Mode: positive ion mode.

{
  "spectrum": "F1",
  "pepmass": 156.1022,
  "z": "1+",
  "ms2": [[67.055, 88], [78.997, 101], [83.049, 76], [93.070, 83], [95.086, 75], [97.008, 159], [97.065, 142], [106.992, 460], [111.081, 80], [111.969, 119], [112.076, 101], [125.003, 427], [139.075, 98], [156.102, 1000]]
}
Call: C8H14NO2+; most likely C8H13NO2 as [M+H]+. No structure assigned. Much of the strong signal is not assigned to this ion. Retention 0.9 min.

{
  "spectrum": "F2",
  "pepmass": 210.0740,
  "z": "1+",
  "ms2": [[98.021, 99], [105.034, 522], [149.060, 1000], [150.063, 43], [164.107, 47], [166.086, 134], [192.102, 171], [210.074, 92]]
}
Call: Composition C8H13NNaO4+; not identified further. Another ion of the same compound would help confirm this. Much of the strong signal is not assigned to this ion. Retention 0.9 min.

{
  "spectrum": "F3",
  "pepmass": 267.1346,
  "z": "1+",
  "ms2": [[56.050, 92, "C3H6N+"], [59.050, 97, "C3H7O+"], [74.060, 853, "C3H8NO+"], [87.044, 174, "C4H7O2+"], [101.060, 102, "C5H9O2+"], [105.034, 581, "C7H5O+"], [120.081, 392, "C8H10N+"], [163.076, 388, "C10H11O2+"], [163.087, 568, "C9H11N2O+"], [166.086, 536, "C9H12NO2+"], [167.082, 457, "C8H11N2O2+"], [197.075, 204], [250.145, 87], [267.134, 1000, "C13H19N2O4+ (precursor)"]]
}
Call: Tentatively H-Thr-Phe-OH, CC(O)C(N)C(=O)NC(Cc1ccccc1)C(=O)O or a related isomer (C13H18N2O4, [M+H]+). Retention 1.0 min.
Candidates for C13H18N2O4 [M+H]+, with the chance of each: H-Thr-Phe-OH, CC(O)C(N)C(=O)NC(Cc1ccccc1)C(=O)O: 0.11 | none of these: 0.89

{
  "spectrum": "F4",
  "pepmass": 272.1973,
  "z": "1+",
  "ms2": [[72.081, 50, "C4H10N+"], [99.092, 90, "C5H11N2+"], [100.076, 1000, "C5H10NO+"], [101.079, 49], [114.092, 183, "C6H12NO+"], [171.149, 312, "C9H19N2O+"], [212.176, 545, "C11H22N3O+ loss of C2H4O2"], [213.160, 230, "C11H21N2O2+ loss of C2H5NO"], [213.179, 72], [230.187, 305, "C11H24N3O2+ loss of C2H2O"], [231.190, 41], [272.197, 230, "C13H26N3O3+ (precursor)"]]
}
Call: Tentatively N-[4-[3-acetamidopropyl(acetyl)amino]butyl]acetamide, CC(=O)NCCCCN(CCCNC(C)=O)C(C)=O (C13H25N3O3, [M+H]+). Likely class: Carboxylic acids and derivatives. Retention 1.0 min.
Candidates for C13H25N3O3 [M+H]+, with the chance of each: N-[4-[3-acetamidopropyl(acetyl)amino]butyl]acetamide, CC(=O)NCCCCN(CCCNC(C)=O)C(C)=O: 0.55 | none of these: 0.45

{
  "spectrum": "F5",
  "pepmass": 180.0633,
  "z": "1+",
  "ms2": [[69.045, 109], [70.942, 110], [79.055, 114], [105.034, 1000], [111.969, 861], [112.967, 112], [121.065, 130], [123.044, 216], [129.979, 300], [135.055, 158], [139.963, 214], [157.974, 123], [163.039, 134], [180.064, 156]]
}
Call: Composition C7H11NNaO3+; not identified further. Another ion of the same compound would help confirm this. Much of the strong signal is not assigned to this ion. Retention 1.0 min.

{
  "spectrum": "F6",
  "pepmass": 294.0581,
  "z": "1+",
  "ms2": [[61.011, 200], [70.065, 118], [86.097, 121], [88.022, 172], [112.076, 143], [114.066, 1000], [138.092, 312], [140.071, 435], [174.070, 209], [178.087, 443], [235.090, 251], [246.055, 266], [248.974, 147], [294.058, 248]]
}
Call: Mass differences fit CH4S to 246.055. Fragments with one fitting formula: 140.071 C7H10NO2+, 138.092 C8H12NO+, 114.066 C4H8N3O+, 112.076 C6H10NO+, 86.097 C5H12N+, 70.065 C4H8N+. No confident formula. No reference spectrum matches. Retention 1.0 min.

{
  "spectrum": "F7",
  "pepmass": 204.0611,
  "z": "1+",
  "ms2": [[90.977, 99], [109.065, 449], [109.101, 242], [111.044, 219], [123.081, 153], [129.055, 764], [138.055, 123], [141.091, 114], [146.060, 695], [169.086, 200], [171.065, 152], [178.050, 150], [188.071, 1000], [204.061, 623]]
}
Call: Fragments with one fitting formula: 171.065 C8H11O4+, 138.055 C7H8NO2+, 129.055 C6H9O3+. No confident formula. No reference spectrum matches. Retention 1.1 min.

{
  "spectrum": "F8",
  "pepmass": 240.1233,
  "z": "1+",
  "ms2": [[55.055, 146, "C4H7+"], [59.050, 123, "C3H7O+"], [83.049, 47, "C5H7O+"], [84.960, 42], [101.060, 300, "C5H9O2+"], [105.034, 262, "C7H5O+"], [106.037, 36], [140.071, 536, "C7H10NO2+"], [149.060, 132, "C9H9O2+ loss of C3H9NO2"], [163.076, 208, "C10H11O2+ loss of C2H7NO2"], [177.047, 37], [205.042, 39], [223.052, 50], [240.123, 1000, "C12H18NO4+ (precursor)"]]
}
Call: Ion formula probably C12H18NO4+. Retention 1.1 min.

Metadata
Source: Mus musculus
Acquired on: Q Exactive
Material: feces
Method: C18 positive mode DDA Q Exactive
Dataset: Maternal Infant Mouse Antibiotics
Accession: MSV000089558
